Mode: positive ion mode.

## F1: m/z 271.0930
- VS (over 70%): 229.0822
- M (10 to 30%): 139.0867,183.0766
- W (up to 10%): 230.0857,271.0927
Likely formula C11H14N2O6 ([M+H]+, ion C11H15N2O6+). Class: Carboxylic acids and derivatives. tR 100 s.
Fragment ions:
  139.0867 = C7H11N2O+
  183.0766 = C8H11N2O3+
  229.0822 = C9H13N2O5+
  271.0927 = C11H15N2O6+ (precursor)

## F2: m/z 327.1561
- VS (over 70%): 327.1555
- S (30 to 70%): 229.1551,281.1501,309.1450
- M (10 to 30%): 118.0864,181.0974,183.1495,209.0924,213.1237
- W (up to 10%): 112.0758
Likely formula C15H22N2O6 ([M+H]+, ion C15H23N2O6+). tR 101 s.
Fragment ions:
  112.0758 = C6H10NO+
  118.0864 = C5H12NO2+
  181.0974 = C9H13N2O2+
  183.1495 = C10H19N2O+
  209.0924 = C10H13N2O3+
  213.1237 = C10H17N2O3+
  229.1551 = C11H21N2O3+
  281.1501 = C14H21N2O4+
  309.1450 = C15H21N2O5+
  327.1555 = C15H23N2O6+ (precursor)

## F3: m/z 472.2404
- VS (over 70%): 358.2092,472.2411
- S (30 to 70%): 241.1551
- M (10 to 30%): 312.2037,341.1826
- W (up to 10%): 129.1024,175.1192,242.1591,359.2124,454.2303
Best ion formula, uncertain: C20H34N5O8+. This scan alone may not settle the call. tR 102 s.
Fragment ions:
  175.1192 = C6H15N4O2+
  241.1551 = C12H21N2O3+
  312.2037 = C14H26N5O3+
  341.1826 = C15H25N4O5+
  358.2092 = C15H28N5O5+
  454.2303 = C20H32N5O7+
  472.2411 = C20H34N5O8+ (precursor)

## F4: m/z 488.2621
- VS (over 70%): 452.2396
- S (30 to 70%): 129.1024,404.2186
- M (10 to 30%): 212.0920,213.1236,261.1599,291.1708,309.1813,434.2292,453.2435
Best ion formula, uncertain: C22H38N3O9+. tR 102 s.
Fragment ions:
  212.0920 = C10H14NO4+
  213.1236 = C10H17N2O3+
  261.1599 = C15H21N2O2+
  291.1708 = C16H23N2O3+
  309.1813 = C16H25N2O4+
  404.2186 = C21H30N3O5+
  434.2292 = C22H32N3O6+
  452.2396 = C22H34N3O7+

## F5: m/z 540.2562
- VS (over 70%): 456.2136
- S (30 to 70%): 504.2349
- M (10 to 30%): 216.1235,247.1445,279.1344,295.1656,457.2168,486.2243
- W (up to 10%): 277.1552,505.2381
Best ion formula, uncertain: C25H38N3O10+. tR 103 s.
Fragment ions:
  216.1235 = C10H18NO4+
  247.1445 = C14H19N2O2+
  277.1552 = C15H21N2O3+
  279.1344 = C14H19N2O4+
  295.1656 = C15H23N2O4+
  456.2136 = C24H30N3O6+
  486.2243 = C25H32N3O7+
  504.2349 = C25H34N3O8+

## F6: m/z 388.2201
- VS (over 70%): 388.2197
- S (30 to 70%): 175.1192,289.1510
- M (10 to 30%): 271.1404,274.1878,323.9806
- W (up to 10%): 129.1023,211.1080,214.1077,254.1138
Likely formula C16H29N5O6 ([M+H]+, ion C16H30N5O6+). tR 105 s.
Fragment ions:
  175.1192 = C6H15N4O2+
  211.1080 = C10H15N2O3+
  214.1077 = C10H16NO4+
  254.1138 = C11H16N3O4+
  271.1404 = C11H19N4O4+
  274.1878 = C11H24N5O3+
  289.1510 = C11H21N4O5+
  388.2197 = C16H30N5O6+ (precursor)

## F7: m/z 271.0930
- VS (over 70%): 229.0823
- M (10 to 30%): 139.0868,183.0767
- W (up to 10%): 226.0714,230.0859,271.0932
Likely formula C11H14N2O6 ([M+H]+, ion C11H15N2O6+). Class: Carboxylic acids and derivatives. tR 105 s.
Fragment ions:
  139.0868 = C7H11N2O+
  183.0767 = C8H11N2O3+
  229.0823 = C9H13N2O5+
  271.0932 = C11H15N2O6+ (precursor)

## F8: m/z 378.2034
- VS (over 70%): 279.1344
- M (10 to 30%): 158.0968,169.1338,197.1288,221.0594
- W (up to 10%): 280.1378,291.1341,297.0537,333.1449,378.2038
Tentatively Val-Pro-Tyr, CC(C)C(N)C(=O)N1CCCC1C(=O)NC(Cc1ccc(O)cc1)C(=O)O or a related isomer (C19H27N3O5, [M+H]+). Class: Carboxylic acids and derivatives. tR 107 s.
Fragment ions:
  158.0968 = C11H12N+
  169.1338 = C9H17N2O+
  197.1288 = C10H17N2O2+
  279.1344 = C14H19N2O4+
  291.1341 = C15H19N2O4+
  333.1449 = C17H21N2O5+
  378.2038 = C19H28N3O5+ (precursor)
Possible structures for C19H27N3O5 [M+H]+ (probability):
  Val-Pro-Tyr, CC(C)C(N)C(=O)N1CCCC1C(=O)NC(Cc1ccc(O)cc1)C(=O)O, p=0.63
  none of these, p=0.37

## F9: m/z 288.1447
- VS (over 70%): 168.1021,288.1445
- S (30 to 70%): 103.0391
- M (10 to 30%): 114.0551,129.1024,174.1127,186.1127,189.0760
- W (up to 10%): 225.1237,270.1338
Likely formula C13H21NO6 ([M+H]+, ion C13H22NO6+). Class: Carboxylic acids and derivatives. tR 107 s.
Fragment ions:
  103.0391 = C4H7O3+
  114.0551 = C5H8NO2+
  168.1021 = C9H14NO2+
  174.1127 = C8H16NO3+
  186.1127 = C9H16NO3+
  189.0760 = C8H13O5+
  270.1338 = C13H20NO5+
  288.1445 = C13H22NO6+ (precursor)

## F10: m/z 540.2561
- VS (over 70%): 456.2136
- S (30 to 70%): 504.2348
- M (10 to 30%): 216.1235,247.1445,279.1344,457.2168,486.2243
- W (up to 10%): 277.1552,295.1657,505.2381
Best ion formula, uncertain: C25H38N3O10+. tR 108 s.
Fragment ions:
  216.1235 = C10H18NO4+
  247.1445 = C14H19N2O2+
  277.1552 = C15H21N2O3+
  279.1344 = C14H19N2O4+
  295.1657 = C15H23N2O4+
  456.2136 = C24H30N3O6+
  486.2243 = C25H32N3O7+
  504.2348 = C25H34N3O8+

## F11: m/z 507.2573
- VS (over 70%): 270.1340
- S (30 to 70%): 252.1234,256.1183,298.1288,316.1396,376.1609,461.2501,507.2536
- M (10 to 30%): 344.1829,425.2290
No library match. No confident formula. tR 108 s.

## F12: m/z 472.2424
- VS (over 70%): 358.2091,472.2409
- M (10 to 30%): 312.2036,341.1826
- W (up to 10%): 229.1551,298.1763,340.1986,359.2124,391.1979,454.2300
Best ion formula, uncertain: C20H34N5O8+. This scan alone may not settle the call. tR 108 s.
Fragment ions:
  229.1551 = C11H21N2O3+
  298.1763 = C14H24N3O4+
  312.2036 = C14H26N5O3+
  340.1986 = C15H26N5O4+
  341.1826 = C15H25N4O5+
  358.2091 = C15H28N5O5+
  391.1979 = C19H27N4O5+
  454.2300 = C20H32N5O7+
  472.2409 = C20H34N5O8+ (precursor)

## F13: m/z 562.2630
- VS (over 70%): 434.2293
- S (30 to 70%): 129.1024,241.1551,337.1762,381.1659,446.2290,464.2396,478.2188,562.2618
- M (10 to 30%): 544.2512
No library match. Formula candidates: C24H40N3O12+ (96% of fragment height). Precursor loses H2O to 544.2512. tR 108 s.

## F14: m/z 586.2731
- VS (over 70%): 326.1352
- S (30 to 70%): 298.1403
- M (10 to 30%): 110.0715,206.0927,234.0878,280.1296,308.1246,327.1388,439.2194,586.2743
Best ion formula, uncertain: C25H40N5O11+. This ion alone may not settle the call. tR 109 s.
Fragment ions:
  110.0715 = C5H8N3+
  206.0927 = C10H12N3O2+
  234.0878 = C11H12N3O3+
  280.1296 = C13H18N3O4+
  298.1403 = C13H20N3O5+
  308.1246 = C14H18N3O5+
  326.1352 = C14H20N3O6+
  586.2743 = C25H40N5O11+ (precursor)

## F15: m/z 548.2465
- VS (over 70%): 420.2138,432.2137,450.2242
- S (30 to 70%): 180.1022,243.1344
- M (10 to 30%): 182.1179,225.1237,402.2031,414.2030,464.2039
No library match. No confident formula. tR 110 s.

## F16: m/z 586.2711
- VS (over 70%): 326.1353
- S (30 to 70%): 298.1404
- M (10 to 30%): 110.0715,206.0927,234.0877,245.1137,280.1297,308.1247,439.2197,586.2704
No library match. Formula candidates: C25H40N5O11+ (100% of fragment height). Low-mass fragments fit 110.0715 C5H8N3+. Often a marker: 110.0715 (histidine immonium); isomers are possible. tR 111 s.

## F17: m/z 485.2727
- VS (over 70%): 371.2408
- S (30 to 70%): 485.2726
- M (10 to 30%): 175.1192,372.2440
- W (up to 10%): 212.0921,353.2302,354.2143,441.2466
Best ion formula, uncertain: C21H37N6O7+. tR 111 s.
Fragment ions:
  175.1192 = C6H15N4O2+
  212.0921 = C10H14NO4+
  353.2302 = C16H29N6O3+
  371.2408 = C16H31N6O4+
  441.2466 = C19H33N6O6+
  485.2726 = C21H37N6O7+ (precursor)

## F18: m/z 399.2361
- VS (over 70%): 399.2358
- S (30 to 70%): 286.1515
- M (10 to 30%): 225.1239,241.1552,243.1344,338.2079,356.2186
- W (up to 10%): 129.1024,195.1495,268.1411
Best ion formula, uncertain: C17H31N6O5+. tR 112 s.
Fragment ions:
  195.1495 = C11H19N2O+
  225.1239 = C11H17N2O3+
  241.1552 = C12H21N2O3+
  243.1344 = C11H19N2O4+
  268.1411 = C11H18N5O3+
  286.1515 = C11H20N5O4+
  399.2358 = C17H31N6O5+ (precursor)

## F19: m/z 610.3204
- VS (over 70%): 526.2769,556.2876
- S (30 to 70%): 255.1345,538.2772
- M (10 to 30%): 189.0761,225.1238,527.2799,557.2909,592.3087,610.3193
Best ion formula, uncertain: C27H44N7O9+. This scan alone may not settle the call. tR 113 s.
Fragment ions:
  189.0761 = C8H13O5+
  225.1238 = C11H17N2O3+
  255.1345 = C12H19N2O4+
  556.2876 = C27H38N7O6+
  592.3087 = C27H42N7O8+
  610.3193 = C27H44N7O9+ (precursor)

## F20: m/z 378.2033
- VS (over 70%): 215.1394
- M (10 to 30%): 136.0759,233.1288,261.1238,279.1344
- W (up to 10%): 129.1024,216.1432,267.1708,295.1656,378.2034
[M+H]+ of C19H27N3O5; probably Tyr-Pro-Val, CC(C)C(NC(=O)C1CCCN1C(=O)C(N)Cc1ccc(O)cc1)C(=O)O or a near isomer. Class: Carboxylic acids and derivatives. tR 113 s.
Fragment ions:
  136.0759 = C8H10NO+
  215.1394 = C10H19N2O3+
  233.1288 = C13H17N2O2+
  261.1238 = C14H17N2O3+
  267.1708 = C14H23N2O3+
  279.1344 = C14H19N2O4+
  378.2034 = C19H28N3O5+ (precursor)
Possible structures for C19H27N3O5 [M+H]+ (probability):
  Tyr-Pro-Val, CC(C)C(NC(=O)C1CCCN1C(=O)C(N)Cc1ccc(O)cc1)C(=O)O, p=0.72
  none of these, p=0.28

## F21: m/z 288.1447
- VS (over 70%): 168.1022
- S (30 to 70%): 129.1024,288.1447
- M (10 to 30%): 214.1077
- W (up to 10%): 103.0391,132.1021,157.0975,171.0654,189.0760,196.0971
Likely formula C13H21NO6 ([M+H]+, ion C13H22NO6+). tR 113 s.
Fragment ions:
  103.0391 = C4H7O3+
  132.1021 = C6H14NO2+
  168.1022 = C9H14NO2+
  171.0654 = C8H11O4+
  189.0760 = C8H13O5+
  196.0971 = C10H14NO3+
  214.1077 = C10H16NO4+
  288.1447 = C13H22NO6+ (precursor)

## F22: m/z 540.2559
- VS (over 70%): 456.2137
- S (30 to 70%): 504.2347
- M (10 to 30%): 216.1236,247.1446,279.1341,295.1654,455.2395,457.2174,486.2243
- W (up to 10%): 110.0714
Best ion formula, uncertain: C25H38N3O10+. tR 113 s.
Fragment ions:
  110.0714 = C5H8N3+
  216.1236 = C10H18NO4+
  247.1446 = C14H19N2O2+
  279.1341 = C14H19N2O4+
  295.1654 = C15H23N2O4+
  455.2395 = C22H35N2O8+
  456.2137 = C24H30N3O6+
  486.2243 = C25H32N3O7+
  504.2347 = C25H34N3O8+

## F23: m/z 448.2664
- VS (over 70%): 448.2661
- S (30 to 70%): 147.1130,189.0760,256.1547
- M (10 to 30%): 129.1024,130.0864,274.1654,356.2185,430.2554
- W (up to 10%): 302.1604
Best ion formula, uncertain: C20H38N3O8+. tR 114 s.
Fragment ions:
  130.0864 = C6H12NO2+
  147.1130 = C6H15N2O2+
  189.0760 = C8H13O5+
  256.1547 = C13H22NO4+
  274.1654 = C13H24NO5+
  302.1604 = C14H24NO6+
  356.2185 = C17H30N3O5+
  430.2554 = C20H36N3O7+
  448.2661 = C20H38N3O8+ (precursor)

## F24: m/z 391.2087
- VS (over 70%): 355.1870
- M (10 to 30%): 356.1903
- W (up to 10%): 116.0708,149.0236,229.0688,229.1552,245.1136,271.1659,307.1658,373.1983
Likely formula C17H30N2O8 ([M+H]+, ion C17H31N2O8+). Class: Carboxylic acids and derivatives. This scan alone may not settle the call. tR 114 s.
Fragment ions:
  116.0708 = C5H10NO2+
  149.0236 = C8H5O3+
  229.1552 = C11H21N2O3+
  245.1136 = C10H17N2O5+
  307.1658 = C16H23N2O4+
  355.1870 = C17H27N2O6+
  373.1983 = C17H29N2O7+

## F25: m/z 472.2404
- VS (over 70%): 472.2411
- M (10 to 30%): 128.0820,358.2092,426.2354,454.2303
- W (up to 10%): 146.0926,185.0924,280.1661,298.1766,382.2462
Likely formula C20H33N5O8 ([M+H]+, ion C20H34N5O8+). tR 115 s.
Fragment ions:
  128.0820 = C5H10N3O+
  146.0926 = C5H12N3O2+
  185.0924 = C8H13N2O3+
  280.1661 = C14H22N3O3+
  298.1766 = C14H24N3O4+
  358.2092 = C15H28N5O5+
  382.2462 = C18H32N5O4+
  426.2354 = C19H32N5O6+
  454.2303 = C20H32N5O7+
  472.2411 = C20H34N5O8+ (precursor)

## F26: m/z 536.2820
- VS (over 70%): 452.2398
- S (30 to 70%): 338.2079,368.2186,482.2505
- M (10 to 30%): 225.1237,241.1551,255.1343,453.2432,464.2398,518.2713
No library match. No confident formula. Precursor loses H2O to 518.2713, 3 H2O to 482.2505. tR 116 s.

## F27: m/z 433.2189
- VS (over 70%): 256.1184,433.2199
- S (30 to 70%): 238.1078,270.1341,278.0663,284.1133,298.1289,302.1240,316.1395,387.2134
Likely formula C20H28N6O5 ([M+H]+, ion C20H29N6O5+). This scan alone may not settle the call. tR 117 s.
Fragment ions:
  238.1078 = C12H16NO4+
  256.1184 = C12H18NO5+
  284.1133 = C14H14N5O2+
  302.1240 = C14H16N5O3+
  316.1395 = C15H18N5O3+
  387.2134 = C19H27N6O3+
  433.2199 = C20H29N6O5+ (precursor)

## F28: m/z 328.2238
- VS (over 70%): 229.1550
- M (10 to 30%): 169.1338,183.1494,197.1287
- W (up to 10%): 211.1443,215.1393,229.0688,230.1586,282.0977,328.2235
Tentatively Diprotin B, CC(C)CC(NC(=O)C1CCCN1C(=O)C(N)C(C)C)C(=O)O or a related isomer (C16H29N3O4, [M+H]+). Class: Carboxylic acids and derivatives. tR 117 s.
Fragment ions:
  169.1338 = C9H17N2O+
  183.1494 = C10H19N2O+
  197.1287 = C10H17N2O2+
  211.1443 = C11H19N2O2+
  215.1393 = C10H19N2O3+
  229.1550 = C11H21N2O3+
  328.2235 = C16H30N3O4+ (precursor)
Possible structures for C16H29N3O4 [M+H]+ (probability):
  Diprotin B, CC(C)CC(NC(=O)C1CCCN1C(=O)C(N)C(C)C)C(=O)O, p=0.40
  CCC(C)C(NC(=O)C1CCCN1C(=O)C(N)C(C)C)C(=O)O, p=0.31
  none of these, p=0.29

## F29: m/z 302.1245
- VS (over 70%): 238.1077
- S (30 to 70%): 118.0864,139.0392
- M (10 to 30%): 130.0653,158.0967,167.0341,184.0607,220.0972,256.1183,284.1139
Likely formula C13H19NO7 ([M+H]+, ion C13H20NO7+). tR 119 s.
Fragment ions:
  118.0864 = C5H12NO2+
  130.0653 = C9H8N+
  139.0392 = C7H7O3+
  158.0967 = C11H12N+
  167.0341 = C8H7O4+
  184.0607 = C8H10NO4+
  220.0972 = C12H14NO3+
  238.1077 = C12H16NO4+
  256.1183 = C12H18NO5+
  284.1139 = C13H18NO6+

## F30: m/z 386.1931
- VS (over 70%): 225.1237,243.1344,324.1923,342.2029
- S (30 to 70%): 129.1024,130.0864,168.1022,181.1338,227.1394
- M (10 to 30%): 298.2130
Likely formula C17H27N3O7 ([M+H]+, ion C17H28N3O7+). tR 119 s.
Fragment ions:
  130.0864 = C6H12NO2+
  168.1022 = C9H14NO2+
  181.1338 = C10H17N2O+
  225.1237 = C11H17N2O3+
  227.1394 = C11H19N2O3+
  243.1344 = C11H19N2O4+
  298.2130 = C15H28N3O3+
  324.1923 = C16H26N3O4+
  342.2029 = C16H28N3O5+

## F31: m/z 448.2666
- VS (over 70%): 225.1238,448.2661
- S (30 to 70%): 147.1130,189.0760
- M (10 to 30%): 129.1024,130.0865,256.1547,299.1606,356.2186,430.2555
Best ion formula, uncertain: C20H38N3O8+. tR 119 s.
Fragment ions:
  130.0865 = C6H12NO2+
  147.1130 = C6H15N2O2+
  189.0760 = C8H13O5+
  225.1238 = C11H17N2O3+
  256.1547 = C13H22NO4+
  299.1606 = C14H23N2O5+
  356.2186 = C17H30N3O5+
  430.2555 = C20H36N3O7+
  448.2661 = C20H38N3O8+ (precursor)

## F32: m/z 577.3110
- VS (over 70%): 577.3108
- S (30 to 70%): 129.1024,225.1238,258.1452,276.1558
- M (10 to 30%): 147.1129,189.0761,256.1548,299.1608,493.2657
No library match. Formula candidates: C29H42N6NaO5+ (100% of fragment height). Low-mass fragments fit 147.1129 C6H15N2O2+. tR 119 s.

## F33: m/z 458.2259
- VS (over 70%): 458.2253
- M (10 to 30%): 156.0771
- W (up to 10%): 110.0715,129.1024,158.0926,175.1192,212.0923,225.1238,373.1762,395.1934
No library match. Formula candidates: C19H32N5O8+ (96% of fragment height). Low-mass fragments fit 158.0926 C6H12N3O2+, 156.0771 C6H10N3O2+, 110.0715 C5H8N3+. Often a marker: 110.0715 (histidine immonium); isomers are possible. tR 120 s.

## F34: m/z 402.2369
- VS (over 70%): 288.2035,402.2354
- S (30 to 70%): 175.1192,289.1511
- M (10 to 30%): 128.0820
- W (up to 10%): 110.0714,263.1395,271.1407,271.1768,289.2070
Best ion formula, uncertain: C17H32N5O6+. tR 120 s.
Fragment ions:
  110.0714 = C5H8N3+
  128.0820 = C5H10N3O+
  175.1192 = C6H15N4O2+
  263.1395 = C14H19N2O3+
  271.1407 = C11H19N4O4+
  271.1768 = C12H23N4O3+
  288.2035 = C12H26N5O3+
  289.1511 = C11H21N4O5+
  402.2354 = C17H32N5O6+ (precursor)

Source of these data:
Organism: Bradyrhizobium sp. CF659
Acquired on: Q Exactive
Run details: strain: Bradyrhizobium sp. CF659; method: C18 reverse phase, positive mode, Q Exactive; material: culture supernatant; medium: R2A; extract: methanol-water (1:1)
Title: Populus trees 153 microbial isolates
